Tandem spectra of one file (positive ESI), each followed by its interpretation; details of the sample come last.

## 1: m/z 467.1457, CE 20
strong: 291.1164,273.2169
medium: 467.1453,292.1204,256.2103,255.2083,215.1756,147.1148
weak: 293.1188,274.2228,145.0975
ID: Ion C20H28NaO11+, likely [M+Na]+ of C20H28O11; structure open. (p = 0.85). RT 10.9 min.
Peaks:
- 467.1453 = precursor
- 291.1164 = C14H20NaO5+
Ranked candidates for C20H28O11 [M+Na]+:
- CC12CCC(C(=O)OC3OC(C(=O)O)C(O)C(O)C3O)C(CCC(=O)O)C1CCC2=O 0.16
- other 0.84

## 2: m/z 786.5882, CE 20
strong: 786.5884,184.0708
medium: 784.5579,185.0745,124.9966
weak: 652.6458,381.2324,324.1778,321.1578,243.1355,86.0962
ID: Tentative composition C44H85NO8P+. This scan alone may not settle the call. (p = 0.89). RT 10.9 min.
Peaks:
- 786.5884 = precursor
- 324.1778 = C17H26NO5+
- 321.1578 = C18H26O3P+
- 184.0708 = C5H15NO4P+

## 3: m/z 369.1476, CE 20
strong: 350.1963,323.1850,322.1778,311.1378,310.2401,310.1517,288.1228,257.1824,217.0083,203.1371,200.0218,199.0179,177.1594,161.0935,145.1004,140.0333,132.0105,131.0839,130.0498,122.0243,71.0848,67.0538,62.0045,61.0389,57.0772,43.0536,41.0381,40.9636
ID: By mass alone: 71.0848 C5H11+, 43.0536 C3H7+, 41.0381 C3H5+. RT 10.9 min.

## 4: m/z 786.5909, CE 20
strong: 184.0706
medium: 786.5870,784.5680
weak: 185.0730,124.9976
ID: Ion formula C44H85NO8P+; adduct and structure open. Class: Glycerophospholipids. This scan alone may not settle the call. (p = 0.95). RT 10.9 min.
Peaks:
- 184.0706 = C5H15NO4P+

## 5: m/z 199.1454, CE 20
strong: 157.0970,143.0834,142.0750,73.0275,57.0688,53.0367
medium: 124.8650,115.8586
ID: Ion formula C15H19+; adduct and structure open. This scan alone may not settle the call. Much of the strong signal is not assigned to this ion. RT 10.9 min.

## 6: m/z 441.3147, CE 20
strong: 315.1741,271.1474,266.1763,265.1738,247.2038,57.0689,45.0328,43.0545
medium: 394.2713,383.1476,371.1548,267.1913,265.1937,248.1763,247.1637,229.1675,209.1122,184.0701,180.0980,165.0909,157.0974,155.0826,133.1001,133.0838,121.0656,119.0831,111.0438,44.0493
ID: By mass alone: 57.0689 C4H9+, 45.0328 C2H5O+, 44.0493 C2H6N+, 43.0545 C3H7+. RT 10.9 min.

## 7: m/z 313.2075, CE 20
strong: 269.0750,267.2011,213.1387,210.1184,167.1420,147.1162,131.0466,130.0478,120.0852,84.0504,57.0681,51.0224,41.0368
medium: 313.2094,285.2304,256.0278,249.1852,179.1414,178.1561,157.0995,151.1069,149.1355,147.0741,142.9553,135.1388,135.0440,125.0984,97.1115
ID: Ion formula C16H29N2O4+; adduct and structure open. This scan alone may not settle the call. (p = 0.92). RT 10.9 min.
Peaks:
- 313.2094 = precursor
- 213.1387 = C14H17N2+
- 179.1414 = C12H19O+
- 178.1561 = C12H20N+
- 167.1420 = C11H19O+
- 157.0995 = C12H13+
- 151.1069 = C5H15N2O3+
- 147.1162 = C11H15+
- 147.0741 = C5H11N2O3+
- 135.0440 = C8H7O2+
- 131.0466 = C9H7O+
- 130.0478 = C5H8NO3+
- 57.0681 = C4H9+
- 51.0224 = C4H3+
- 41.0368 = C3H5+

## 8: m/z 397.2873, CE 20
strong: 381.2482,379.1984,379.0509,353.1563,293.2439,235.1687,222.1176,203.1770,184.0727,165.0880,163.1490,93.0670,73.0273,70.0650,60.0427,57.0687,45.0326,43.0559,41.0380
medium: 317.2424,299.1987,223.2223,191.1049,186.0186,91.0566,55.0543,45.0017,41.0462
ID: By mass alone: 163.1490 C12H19+, 73.0273 C3H5O2+, 70.0650 C4H8N+, 60.0427 C2H6NO+, 57.0687 C4H9+, 55.0543 C4H7+, 45.0326 C2H5O+, 43.0559 C3H7+, 41.0380 C3H5+. Commonly read as 70.0650 (proline immonium), though other structures fit. RT 10.9 min.

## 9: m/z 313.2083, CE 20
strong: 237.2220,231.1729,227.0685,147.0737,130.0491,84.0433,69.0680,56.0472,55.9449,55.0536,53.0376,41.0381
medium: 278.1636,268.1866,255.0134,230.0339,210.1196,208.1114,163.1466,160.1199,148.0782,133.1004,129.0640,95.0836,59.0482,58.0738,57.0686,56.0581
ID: Ion formula C16H29N2O4+; adduct and structure open. This scan alone may not settle the call. (p = 0.95). RT 10.9 min.
Peaks:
- 268.1866 = C15H26NO3+
- 163.1466 = C12H19+
- 133.1004 = C10H13+
- 130.0491 = C5H8NO3+
- 129.0640 = C5H9N2O2+
- 95.0836 = C7H11+
- 84.0433 = C4H6NO+
- 69.0680 = C5H9+
- 59.0482 = C3H7O+
- 57.0686 = C4H9+
- 55.0536 = C4H7+
- 53.0376 = C4H5+
- 41.0381 = C3H5+

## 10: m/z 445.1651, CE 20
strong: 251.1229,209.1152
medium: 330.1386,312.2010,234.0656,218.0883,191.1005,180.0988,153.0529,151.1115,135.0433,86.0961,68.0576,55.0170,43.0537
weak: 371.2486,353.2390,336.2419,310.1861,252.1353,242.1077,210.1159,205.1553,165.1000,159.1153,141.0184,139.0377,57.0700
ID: Tentative composition C20H29O11+. This ion alone may not settle the call. (p = 0.57). RT 10.9 min.
Peaks:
- 209.1152 = C12H17O3+
- 205.1553 = C14H21O+
- 159.1153 = C12H15+
- 153.0529 = C8H9O3+
- 151.1115 = C10H15O+
- 141.0184 = C6H5O4+
- 139.0377 = C7H7O3+
- 135.0433 = C8H7O2+
- 55.0170 = C3H3O+
- 43.0537 = C3H7+

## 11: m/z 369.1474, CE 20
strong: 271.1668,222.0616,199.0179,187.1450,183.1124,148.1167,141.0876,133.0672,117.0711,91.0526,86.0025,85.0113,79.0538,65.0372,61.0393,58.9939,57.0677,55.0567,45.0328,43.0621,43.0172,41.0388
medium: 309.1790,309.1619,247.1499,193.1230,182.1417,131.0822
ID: By mass alone: 57.0677 C4H9+, 45.0328 C2H5O+, 43.0172 C2H3O+, 41.0388 C3H5+. RT 10.9 min.

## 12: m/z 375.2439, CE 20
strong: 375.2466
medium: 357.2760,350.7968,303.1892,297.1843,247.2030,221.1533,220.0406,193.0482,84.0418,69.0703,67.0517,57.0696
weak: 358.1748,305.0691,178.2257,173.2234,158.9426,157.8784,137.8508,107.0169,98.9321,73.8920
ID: By mass alone: 69.0703 C5H9+, 57.0696 C4H9+. RT 10.9 min.

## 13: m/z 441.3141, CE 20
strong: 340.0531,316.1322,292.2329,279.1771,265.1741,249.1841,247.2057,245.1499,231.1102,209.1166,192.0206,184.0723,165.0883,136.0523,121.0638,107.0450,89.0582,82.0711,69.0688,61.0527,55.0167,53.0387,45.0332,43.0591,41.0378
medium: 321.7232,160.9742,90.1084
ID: By mass alone: 89.0582 C4H9O2+, 69.0688 C5H9+, 55.0167 C3H3O+, 45.0332 C2H5O+, 41.0378 C3H5+. Commonly read as 89.0582 (polyethylene glycol unit), though other structures fit. RT 10.9 min.

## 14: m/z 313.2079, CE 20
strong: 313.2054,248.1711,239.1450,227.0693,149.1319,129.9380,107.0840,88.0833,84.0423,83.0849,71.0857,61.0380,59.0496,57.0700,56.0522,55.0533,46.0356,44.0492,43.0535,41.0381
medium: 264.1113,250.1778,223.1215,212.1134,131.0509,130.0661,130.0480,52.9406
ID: Ion formula C16H29N2O4+; adduct and structure open. This scan alone may not settle the call. (p = 0.96). RT 10.9 min.
Peaks:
- 250.1778 = C15H24NO2+
- 149.1319 = C11H17+
- 130.0661 = C9H8N+
- 130.0480 = C5H8NO3+
- 107.0840 = C8H11+
- 84.0423 = C4H6NO+
- 83.0849 = C6H11+
- 71.0857 = C5H11+
- 59.0496 = C3H7O+
- 57.0700 = C4H9+
- 55.0533 = C4H7+
- 44.0492 = C2H6N+
- 43.0535 = C3H7+
- 41.0381 = C3H5+

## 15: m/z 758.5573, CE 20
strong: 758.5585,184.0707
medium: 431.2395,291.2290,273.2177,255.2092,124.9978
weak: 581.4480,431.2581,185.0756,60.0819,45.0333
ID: Tentative composition C42H81NO8P+. (p = 0.66). RT 10.9 min.
Peaks:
- 758.5585 = precursor
- 581.4480 = C31H66O7P+
- 291.2290 = C19H31O2+
- 273.2177 = C19H29O+
- 255.2092 = C19H27+
- 184.0707 = C5H15NO4P+
- 124.9978 = C2H6O4P+

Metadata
Organism: Homo sapiens
Mass spectrometer: Bruker TIMS tof MS
Study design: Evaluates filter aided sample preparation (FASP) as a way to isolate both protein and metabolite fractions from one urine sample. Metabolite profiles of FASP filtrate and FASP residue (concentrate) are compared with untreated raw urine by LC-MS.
Material: urine
Extract: untreated raw urine
This injection: sample source: Urine; chromatography: Reversed phase; Bruker Intensity Solo 1.8 C18-2 (2.1 × 100 mm 1.8 μm 90 Å); factor: Metabolite peak Area
Data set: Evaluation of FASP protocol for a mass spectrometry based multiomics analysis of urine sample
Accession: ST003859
